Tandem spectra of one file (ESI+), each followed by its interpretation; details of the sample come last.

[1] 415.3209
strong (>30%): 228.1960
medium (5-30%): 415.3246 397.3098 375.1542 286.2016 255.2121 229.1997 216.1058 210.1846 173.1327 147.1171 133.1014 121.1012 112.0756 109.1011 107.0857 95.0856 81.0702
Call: Best ion formula, uncertain: C27H43O3+. Some main peaks are unassigned, so the spectrum may be mixed. RT 280 s.

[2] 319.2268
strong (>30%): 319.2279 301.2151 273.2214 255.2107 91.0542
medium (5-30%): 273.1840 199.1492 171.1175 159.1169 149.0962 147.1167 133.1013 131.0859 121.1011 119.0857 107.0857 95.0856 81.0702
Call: Ion C20H31O3+, likely [M+H]+ of C20H30O3; structure open. (p = 0.94). RT 283 s.
Peak formulas, by exact mass: 319.2279: C20H31O3+ (precursor); 273.2214: C19H29O+ (CH2O2 lost); 255.2107: C19H27+ (CH2O2 + H2O lost); 199.1492: C15H19+; 171.1175: C13H15+; 159.1169: C12H15+; 149.0962: C10H13O+; 147.1167: C11H15+; 133.1013: C10H13+; 131.0859: C10H11+; 121.1011: C9H13+; 119.0857: C9H11+; 107.0857: C8H11+; 95.0856: C7H11+; 91.0542: C7H7+; 81.0702: C6H9+
Chance of each structure: Steviol, C=C1CC23CCC4C(C)(C(=O)O)CCCC4(C)C2CCC1(O)C3 as [M+H]+: 0.04; Isosteviol, CC12CCC3C(CCC4C(C)(C(=O)O)CCCC34C)(CC1=O)C2 as [M+H]+: 0.04; C=C1CCC2C(C)(C(=O)O)CCCC2(C)C1CCC(=CCO)CO as [M+H-H2O]+: 0.04; Pterokaurene L3, C=C1CC23CCC4C(C)(C(=O)O)CCCC4(C)C2(O)CCC1C3 as [M+H]+: 0.03; not listed: 0.85

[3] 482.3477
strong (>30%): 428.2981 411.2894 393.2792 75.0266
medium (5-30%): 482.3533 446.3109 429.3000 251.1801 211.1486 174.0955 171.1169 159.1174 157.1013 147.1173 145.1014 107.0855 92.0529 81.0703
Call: Ion C27H48NO6+, likely [M+NH4]+ of C27H44O6; structure open. Class: Steroids and steroid derivatives. This scan alone may not settle the call. (p = 0.81). RT 273 s.
Peak formulas, by exact mass: 482.3533: C27H48NO6+ (precursor); 411.2894: C27H39O3+ (H9NO3 lost); 393.2792: C27H37O2+ (H11NO4 lost); 251.1801: C19H23+; 211.1486: C16H19+; 171.1169: C13H15+; 159.1174: C12H15+; 157.1013: C12H13+; 147.1173: C11H15+; 145.1014: C11H13+; 107.0855: C8H11+; 81.0703: C6H9+

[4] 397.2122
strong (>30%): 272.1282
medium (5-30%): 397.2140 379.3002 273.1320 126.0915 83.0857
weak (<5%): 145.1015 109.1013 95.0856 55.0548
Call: Best ion formula, uncertain: C23H29N2O4+. (p = 0.67). RT 265 s.
Peak formulas, by exact mass: 397.2140: C23H29N2O4+ (precursor); 272.1282: C16H18NO3+; 126.0915: C7H12NO+; 83.0857: C6H11+

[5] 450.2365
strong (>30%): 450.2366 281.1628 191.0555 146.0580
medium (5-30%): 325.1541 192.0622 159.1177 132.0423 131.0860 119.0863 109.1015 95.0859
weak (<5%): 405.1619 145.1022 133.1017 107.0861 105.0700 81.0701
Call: Low-mass fragments fit 159.1177 C12H15+, 133.1017 C10H13+, 131.0860 C10H11+, 119.0863 C9H11+, 109.1015 C8H13+, 107.0861 C8H11+, 105.0700 C8H9+, 95.0859 C7H11+, 81.0701 C6H9+. No formula scored well. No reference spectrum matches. RT 276 s.

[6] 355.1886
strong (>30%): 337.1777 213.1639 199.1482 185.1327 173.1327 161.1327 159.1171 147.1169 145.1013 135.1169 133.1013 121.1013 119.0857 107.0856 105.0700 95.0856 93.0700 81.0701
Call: Ion C20H28NaO4+, likely [M+Na]+ of C20H28O4; structure open. (p = 0.78). RT 269 s.
Peak formulas, by exact mass: 337.1777: C20H26NaO3+ (H2O lost); 213.1639: C16H21+; 199.1482: C15H19+; 185.1327: C14H17+; 173.1327: C13H17+; 161.1327: C12H17+; 159.1171: C12H15+; 147.1169: C11H15+; 145.1013: C11H13+; 135.1169: C10H15+; 133.1013: C10H13+; 121.1013: C9H13+; 119.0857: C9H11+; 107.0856: C8H11+; 105.0700: C8H9+; 95.0856: C7H11+; 93.0700: C7H9+; 81.0701: C6H9+

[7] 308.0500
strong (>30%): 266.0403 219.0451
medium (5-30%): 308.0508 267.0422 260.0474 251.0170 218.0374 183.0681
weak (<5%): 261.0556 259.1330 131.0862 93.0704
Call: Mass differences fit C2H2O to 266.0403. Tentative formulas, best first: C15H15ClNO2S+, score 0.69. Top candidate: [M+H]+ of C15H14ClNO2S. Assuming C15H15ClNO2S+: peaks explained: 266.0403 C13H13ClNOS+, 260.0474 C14H11ClNO2+, 218.0374 C12H9ClNO+. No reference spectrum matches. RT 271 s.

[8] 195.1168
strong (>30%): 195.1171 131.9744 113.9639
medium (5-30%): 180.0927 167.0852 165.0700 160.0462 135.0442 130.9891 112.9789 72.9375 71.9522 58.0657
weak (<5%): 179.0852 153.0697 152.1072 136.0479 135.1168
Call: Ion formula C15H15+; adduct and structure open. This ion alone may not settle the call. RT 277 s.

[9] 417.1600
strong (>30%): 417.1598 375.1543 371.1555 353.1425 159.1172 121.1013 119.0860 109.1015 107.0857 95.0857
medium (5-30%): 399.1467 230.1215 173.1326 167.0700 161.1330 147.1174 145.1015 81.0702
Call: Mass differences fit CH2O2 to 371.1555. Low-mass fragments fit 173.1326 C13H17+, 161.1330 C12H17+, 159.1172 C12H15+, 147.1174 C11H15+, 145.1015 C11H13+, 121.1013 C9H13+, 119.0860 C9H11+, 109.1015 C8H13+, 107.0857 C8H11+, 95.0857 C7H11+, 81.0702 C6H9+. Tentative formulas, best first: C16H25N4O9+, score 0.13. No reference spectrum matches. RT 277 s.

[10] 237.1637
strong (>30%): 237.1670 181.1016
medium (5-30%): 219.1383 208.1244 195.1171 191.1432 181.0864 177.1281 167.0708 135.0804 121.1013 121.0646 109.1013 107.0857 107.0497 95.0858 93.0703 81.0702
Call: Mass differences fit C3H6 to 195.1171, C4H8 to 181.1016. Low-mass fragments fit 107.0857 C8H11+, 93.0703 C7H9+, 81.0702 C6H9+. No formula scored well. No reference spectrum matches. RT 266 s.

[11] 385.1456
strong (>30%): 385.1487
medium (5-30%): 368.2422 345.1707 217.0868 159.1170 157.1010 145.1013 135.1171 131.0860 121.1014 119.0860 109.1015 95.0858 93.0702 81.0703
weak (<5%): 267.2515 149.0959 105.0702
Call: Best ion formula, uncertain: C16H26NaO9+. This ion alone may not settle the call. (p = 0.72). RT 275 s.
Peak formulas, by exact mass: 385.1487: C16H26NaO9+ (precursor); 217.0868: C13H13O3+; 159.1170: C12H15+; 157.1010: C12H13+; 149.0959: C10H13O+; 145.1013: C11H13+; 135.1171: C10H15+; 131.0860: C10H11+; 121.1014: C9H13+; 119.0860: C9H11+; 109.1015: C8H13+; 105.0702: C8H9+; 95.0858: C7H11+; 93.0702: C7H9+; 81.0703: C6H9+

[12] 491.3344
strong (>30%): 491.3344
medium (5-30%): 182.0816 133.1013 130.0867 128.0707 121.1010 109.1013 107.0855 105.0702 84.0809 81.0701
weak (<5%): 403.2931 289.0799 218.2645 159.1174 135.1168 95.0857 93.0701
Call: Low-mass fragments fit 159.1174 C12H15+, 135.1168 C10H15+, 133.1013 C10H13+, 130.0867 C6H12NO2+, 128.0707 C6H10NO2+, 121.1010 C9H13+, 109.1013 C8H13+, 107.0855 C8H11+, 105.0702 C8H9+, 95.0857 C7H11+, 93.0701 C7H9+, 84.0809 C5H10N+, 81.0701 C6H9+. Often a marker: 84.0809 (lysine or pipecolate immonium); isomers are possible. No formula scored well. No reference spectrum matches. RT 273 s.

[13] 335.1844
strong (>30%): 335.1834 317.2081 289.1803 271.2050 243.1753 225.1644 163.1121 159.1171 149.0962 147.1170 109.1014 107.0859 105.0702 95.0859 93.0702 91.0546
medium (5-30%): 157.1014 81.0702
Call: Ion C19H27O5+, likely [M+H]+ of C19H26O5; structure open. (p = 0.87). RT 269 s.
Peak formulas, by exact mass: 335.1834: C19H27O5+ (precursor); 289.1803: C18H25O3+ (CH2O2 lost); 243.1753: C17H23O+ (C2H4O4 lost); 225.1644: C17H21+; 163.1121: C11H15O+; 159.1171: C12H15+; 157.1014: C12H13+; 149.0962: C10H13O+; 147.1170: C11H15+; 109.1014: C8H13+; 107.0859: C8H11+; 105.0702: C8H9+; 95.0859: C7H11+; 93.0702: C7H9+; 91.0546: C7H7+; 81.0702: C6H9+

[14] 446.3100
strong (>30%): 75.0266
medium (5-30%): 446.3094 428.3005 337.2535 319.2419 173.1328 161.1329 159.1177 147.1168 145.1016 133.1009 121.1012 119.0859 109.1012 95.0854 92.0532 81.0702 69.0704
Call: Best ion formula, uncertain: C27H44NO2S+. (p = 0.72). RT 281 s.
Peak formulas, by exact mass: 446.3094: C27H44NO2S+ (precursor); 428.3005: C27H42NOS+ (H2O lost); 337.2535: C24H33O+; 319.2419: C24H31+; 173.1328: C13H17+; 161.1329: C12H17+; 159.1177: C12H15+; 147.1168: C11H15+; 145.1016: C11H13+; 133.1009: C10H13+; 121.1012: C9H13+; 119.0859: C9H11+; 109.1012: C8H13+; 95.0854: C7H11+; 92.0532: C3H10NS+; 81.0702: C6H9+; 75.0266: C3H7S+; 69.0704: C5H9+
Chance of each structure: CSCCNC(=O)CCC(C)C1CCC2C3C(O)C(O)C4CC(O)CCC4(C)C3CCC12C as [M+H-2H2O]+: 0.17; CSCCNC(=O)CCC(C)C1CCC2C3C(O)CC4CC(=O)CCC4(C)C3CCC12C as [M+H-H2O]+ (in silico): 0.06; not listed: 0.77

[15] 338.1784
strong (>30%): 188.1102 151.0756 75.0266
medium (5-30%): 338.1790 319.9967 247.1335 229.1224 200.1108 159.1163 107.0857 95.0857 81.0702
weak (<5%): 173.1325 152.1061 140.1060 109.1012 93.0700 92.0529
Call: Ion C18H28NO3S+, likely [M+H]+ of C18H27NO3S; structure open. (p = 0.85). RT 279 s.
Peak formulas, by exact mass: 338.1790: C18H28NO3S+ (precursor); 247.1335: C15H19O3+ (C3H9NS lost); 229.1224: C15H17O2+; 200.1108: C10H18NOS+; 188.1102: C9H18NOS+; 173.1325: C13H17+; 159.1163: C12H15+; 151.0756: C9H11O2+; 109.1012: C8H13+; 107.0857: C8H11+; 95.0857: C7H11+; 93.0700: C7H9+; 92.0529: C3H10NS+; 81.0702: C6H9+; 75.0266: C3H7S+
Chance of each structure for C18H27NO3S [M+H]+: CSCCNC(=O)CCC1(C)CCc2cc(O)c(C)c(C)c2O1 (in silico): 0.16; not listed: 0.84

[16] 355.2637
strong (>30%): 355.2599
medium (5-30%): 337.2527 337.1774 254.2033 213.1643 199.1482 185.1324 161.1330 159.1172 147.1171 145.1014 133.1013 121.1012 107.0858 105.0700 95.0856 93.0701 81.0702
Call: Mass differences fit H2O to 337.2527. Low-mass fragments fit 161.1330 C12H17+, 159.1172 C12H15+, 147.1171 C11H15+, 145.1014 C11H13+, 133.1013 C10H13+, 121.1012 C9H13+, 107.0858 C8H11+, 105.0700 C8H9+, 95.0856 C7H11+, 93.0701 C7H9+, 81.0702 C6H9+. No formula scored well. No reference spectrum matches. RT 267 s.

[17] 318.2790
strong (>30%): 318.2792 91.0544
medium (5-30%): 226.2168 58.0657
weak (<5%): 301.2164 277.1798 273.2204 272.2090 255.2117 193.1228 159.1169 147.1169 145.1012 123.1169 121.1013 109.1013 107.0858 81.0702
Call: Ion C21H36NO+, likely [M]+ of C21H36NO; structure open. Class: Benzene and substituted derivatives. (p = 0.89). RT 273 s.
Peak formulas, by exact mass: 318.2792: C21H36NO+ (precursor); 255.2117: C19H27+ (C2H9NO lost); 226.2168: C14H28NO+ (C7H8 lost); 159.1169: C12H15+; 147.1169: C11H15+; 145.1012: C11H13+; 123.1169: C9H15+; 121.1013: C9H13+; 109.1013: C8H13+; 107.0858: C8H11+; 91.0544: C7H7+; 81.0702: C6H9+; 58.0657: C3H8N+
Chance of each structure for C21H36NO [M]+: CC(=O)CCCCCCCCCC[N+](C)(C)Cc1ccccc1 (in silico): 0.23; not listed: 0.77

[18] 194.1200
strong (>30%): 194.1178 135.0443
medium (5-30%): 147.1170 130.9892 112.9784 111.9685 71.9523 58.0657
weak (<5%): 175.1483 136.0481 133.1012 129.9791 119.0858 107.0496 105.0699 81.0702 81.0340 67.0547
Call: Ion C11H16NO2+, likely [M+H]+ of C11H15NO2; structure open. (p = 0.84). RT 279 s.
Peak formulas, by exact mass: 194.1178: C11H16NO2+ (precursor); 135.0443: C8H7O2+ (C3H9N lost); 133.1012: C10H13+ (CH3NO2 lost); 58.0657: C3H8N+

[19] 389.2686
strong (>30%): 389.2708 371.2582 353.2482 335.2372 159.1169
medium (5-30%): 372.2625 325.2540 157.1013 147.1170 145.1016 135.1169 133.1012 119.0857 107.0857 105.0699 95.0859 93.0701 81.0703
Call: [M+H-2H2O]+ of C24H40O6; probably CC(CCC(=O)O)C1CCC2C3C(O)C(O)C4CC(O)CCC4(C)C3CC(O)C12C or a near isomer. Class: Steroids and steroid derivatives. (p = 0.82). RT 273 s.
Peak formulas, by exact mass: 389.2708: C24H37O4+ (precursor); 371.2582: C24H35O3+ (H2O lost); 353.2482: C24H33O2+ (2 H2O lost); 335.2372: C24H31O+ (3 H2O lost); 325.2540: C23H33O+ (CH2O2 + H2O lost); 159.1169: C12H15+; 157.1013: C12H13+; 147.1170: C11H15+; 145.1016: C11H13+; 135.1169: C10H15+; 133.1012: C10H13+; 119.0857: C9H11+; 107.0857: C8H11+; 105.0699: C8H9+; 95.0859: C7H11+; 93.0701: C7H9+; 81.0703: C6H9+
Chance of each structure: 3beta,7alpha,12alpha-Trihydroxychol-5-en-24-oic Acid, CC(CCC(=O)O)C1CCC2C3C(O)C=C4CC(O)CCC4(C)C3CC(O)C12C as [M+H-H2O]+: 0.11; CC(CCC(=O)O)C1CCC2C3C(O)C(O)C4CC(O)CCC4(C)C3CC(O)C12C as [M+H-2H2O]+: 0.05; CC(CCC(=O)O)C1CCC2C3C(=O)C(O)C4CC(O)CCC4(C)C3CCC12C as [M+H-H2O]+: 0.04; not listed: 0.80

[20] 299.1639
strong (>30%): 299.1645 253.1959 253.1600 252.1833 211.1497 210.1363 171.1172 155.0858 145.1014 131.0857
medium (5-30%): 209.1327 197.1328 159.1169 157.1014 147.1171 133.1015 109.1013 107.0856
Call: Ion formula C19H23O3+; adduct and structure open. This scan alone may not settle the call. (p = 0.98). RT 267 s.
Peak formulas, by exact mass: 299.1645: C19H23O3+ (precursor); 253.1600: C18H21O+ (CH2O2 lost); 209.1327: C16H17+ (C3H6O3 lost); 197.1328: C15H17+; 171.1172: C13H15+; 159.1169: C12H15+; 157.1014: C12H13+; 155.0858: C12H11+; 147.1171: C11H15+; 145.1014: C11H13+; 133.1015: C10H13+; 131.0857: C10H11+; 109.1013: C8H13+; 107.0856: C8H11+

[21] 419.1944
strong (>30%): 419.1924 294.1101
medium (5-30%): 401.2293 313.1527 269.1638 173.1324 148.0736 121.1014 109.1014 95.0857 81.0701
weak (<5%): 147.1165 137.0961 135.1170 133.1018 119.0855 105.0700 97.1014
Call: Ion C23H28N2NaO4+, likely [M+Na]+ of C23H28N2O4; structure open. This scan alone may not settle the call. (p = 0.75). RT 267 s.
Peak formulas, by exact mass: 419.1924: C23H28N2NaO4+ (precursor); 313.1527: C16H22N2NaO3+; 294.1101: C16H17NNaO3+; 269.1638: C15H22N2NaO+; 173.1324: C13H17+; 148.0736: C7H11NNaO+; 147.1165: C11H15+; 137.0961: C9H13O+; 135.1170: C10H15+; 133.1018: C10H13+; 121.1014: C9H13+; 119.0855: C9H11+; 109.1014: C8H13+; 105.0700: C8H9+; 97.1014: C7H13+; 95.0857: C7H11+; 81.0701: C6H9+

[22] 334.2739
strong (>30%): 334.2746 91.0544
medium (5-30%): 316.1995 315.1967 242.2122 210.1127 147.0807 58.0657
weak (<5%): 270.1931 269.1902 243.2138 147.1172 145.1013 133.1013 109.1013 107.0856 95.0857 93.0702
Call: Ion C21H36NO2+, likely [M]+ of C21H36NO2; structure open. (p = 0.85). RT 266 s.
Peak formulas, by exact mass: 334.2746: C21H36NO2+ (precursor); 242.2122: C14H28NO2+ (C7H8 lost); 147.1172: C11H15+; 147.0807: C10H11O+; 145.1013: C11H13+; 133.1013: C10H13+; 109.1013: C8H13+; 107.0856: C8H11+; 95.0857: C7H11+; 93.0702: C7H9+; 91.0544: C7H7+; 58.0657: C3H8N+
Chance of each structure: C[N+](C)(CCCCCCCCCCCC(=O)O)Cc1ccccc1 as [M]+ (in silico): 0.19; pregnenolone, CC(=O)C1CCC2C3CC=C4CC(O)CCC4(C)C3CCC12C as [M+NH4]+: 0.04; not listed: 0.77

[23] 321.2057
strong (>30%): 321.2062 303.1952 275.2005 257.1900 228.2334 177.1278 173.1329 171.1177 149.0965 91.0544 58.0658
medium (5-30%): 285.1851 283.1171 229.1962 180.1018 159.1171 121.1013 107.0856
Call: Ion C19H29O4+, likely [M+H]+ of C19H28O4; structure open. (p = 0.73). RT 271 s.
Peak formulas, by exact mass: 321.2062: C19H29O4+ (precursor); 303.1952: C19H27O3+ (H2O lost); 285.1851: C19H25O2+ (2 H2O lost); 275.2005: C18H27O2+ (CH2O2 lost); 257.1900: C18H25O+ (CH2O2 + H2O lost); 229.1962: C17H25+ (C2H4O4 lost); 177.1278: C12H17O+; 173.1329: C13H17+; 171.1177: C13H15+; 159.1171: C12H15+; 149.0965: C10H13O+; 121.1013: C9H13+; 107.0856: C8H11+; 91.0544: C7H7+

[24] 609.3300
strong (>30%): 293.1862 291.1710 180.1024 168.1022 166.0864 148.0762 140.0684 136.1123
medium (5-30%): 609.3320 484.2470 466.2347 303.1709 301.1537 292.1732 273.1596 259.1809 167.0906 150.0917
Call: Ion C33H45N4O7+, likely [M+H]+ of C33H44N4O7; structure open. Class: Tetrapyrroles and derivatives. (p = 0.84). RT 268 s.
Peak formulas, by exact mass: 609.3320: C33H45N4O7+ (precursor); 466.2347: C26H32N3O5+; 303.1709: C17H23N2O3+; 293.1862: C16H25N2O3+; 291.1710: C16H23N2O3+; 273.1596: C16H21N2O2+; 259.1809: C16H23N2O+; 180.1024: C10H14NO2+; 168.1022: C9H14NO2+; 166.0864: C9H12NO2+; 150.0917: C9H12NO+; 148.0762: C9H10NO+; 136.1123: C9H14N+
Chance of each structure for C33H44N4O7 [M+H]+: CCC1=C(C)C(Cc2[nH]c(Cc3[nH]c(CC4NC(=O)C(C)=C4CCO)c(C)c3CCC(=O)O)c(CCC(=O)O)c2C)NC1=O: 0.10; not listed: 0.90

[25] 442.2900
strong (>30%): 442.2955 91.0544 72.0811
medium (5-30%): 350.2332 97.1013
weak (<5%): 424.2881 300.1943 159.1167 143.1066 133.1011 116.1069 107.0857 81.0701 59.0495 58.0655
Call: Low-mass fragments fit 97.1013 C7H13+, 91.0544 C7H7+, 72.0811 C4H10N+, 59.0495 C3H7O+. Often a marker: 91.0544 (benzyl or tropylium); isomers are possible. Tentative formulas, best first: C22H40N3O6+, score 0.09. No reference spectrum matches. RT 277 s.

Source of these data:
Organism or sample type: Rattus norvegicus
Instrument: Q Exactive
Preparation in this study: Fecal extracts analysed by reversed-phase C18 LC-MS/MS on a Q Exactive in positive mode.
Setting: normal light-dark cycle
Material: feces
Treatment: prebiotic diet
Data set: ONR Primary - Rat - fecal
